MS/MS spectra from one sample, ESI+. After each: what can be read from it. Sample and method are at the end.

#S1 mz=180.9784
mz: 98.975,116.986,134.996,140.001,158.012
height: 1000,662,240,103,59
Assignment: Reads as inorganic or metal-containing ion. Observed at 3.3 min.

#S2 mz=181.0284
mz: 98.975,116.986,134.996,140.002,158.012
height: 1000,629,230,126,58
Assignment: Likely calcium adduct ion: CaC6H9N2O2+. Observed at 3.4 min.

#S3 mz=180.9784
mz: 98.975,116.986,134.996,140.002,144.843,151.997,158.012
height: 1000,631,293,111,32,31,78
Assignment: Reads as inorganic or metal-containing ion. Observed at 3.4 min.

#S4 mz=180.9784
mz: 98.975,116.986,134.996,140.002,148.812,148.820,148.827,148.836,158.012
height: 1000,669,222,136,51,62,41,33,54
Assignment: Reads as inorganic or metal-containing ion. Observed at 3.5 min.

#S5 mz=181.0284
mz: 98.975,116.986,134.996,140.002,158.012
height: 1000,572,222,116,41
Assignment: Likely calcium adduct ion: CaC6H9N2O2+. Observed at 3.5 min.

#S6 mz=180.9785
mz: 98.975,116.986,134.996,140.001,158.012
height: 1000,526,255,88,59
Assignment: Reads as inorganic or metal-containing ion. Observed at 3.6 min.

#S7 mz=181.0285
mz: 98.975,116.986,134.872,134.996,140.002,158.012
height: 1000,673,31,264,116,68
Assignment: Likely calcium adduct ion: CaC6H9N2O2+. Observed at 3.6 min.

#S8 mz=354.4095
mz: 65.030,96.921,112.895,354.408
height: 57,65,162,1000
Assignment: Best ion formula, uncertain: C24H52N+. Observed at 3.7 min.

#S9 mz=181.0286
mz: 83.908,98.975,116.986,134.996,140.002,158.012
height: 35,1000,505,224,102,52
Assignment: Likely calcium adduct ion: CaC6H9N2O2+. Observed at 3.7 min.

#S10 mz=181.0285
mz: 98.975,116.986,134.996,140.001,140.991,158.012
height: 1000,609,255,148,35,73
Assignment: Likely calcium adduct ion: CaC6H9N2O2+. Observed at 3.8 min.

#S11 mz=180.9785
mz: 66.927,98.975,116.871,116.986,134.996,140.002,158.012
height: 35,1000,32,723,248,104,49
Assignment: Reads as inorganic or metal-containing ion. Observed at 3.8 min.

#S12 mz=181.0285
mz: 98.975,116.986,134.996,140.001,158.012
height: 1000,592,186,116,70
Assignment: Likely calcium adduct ion: CaC6H9N2O2+. Observed at 3.9 min.

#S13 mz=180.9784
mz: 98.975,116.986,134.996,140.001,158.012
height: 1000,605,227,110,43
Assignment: Reads as inorganic or metal-containing ion. Observed at 4.0 min.

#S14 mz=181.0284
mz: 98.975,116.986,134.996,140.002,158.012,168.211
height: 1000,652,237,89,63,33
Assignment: Likely calcium adduct ion: CaC6H9N2O2+. Observed at 4.1 min.

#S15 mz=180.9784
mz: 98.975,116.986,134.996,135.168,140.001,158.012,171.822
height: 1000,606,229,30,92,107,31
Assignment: Reads as inorganic or metal-containing ion. Observed at 4.1 min.

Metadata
Instrument: Thermo Fusion
Run details: run type: standard; material: metabolite standards; method: positive ion mode
Data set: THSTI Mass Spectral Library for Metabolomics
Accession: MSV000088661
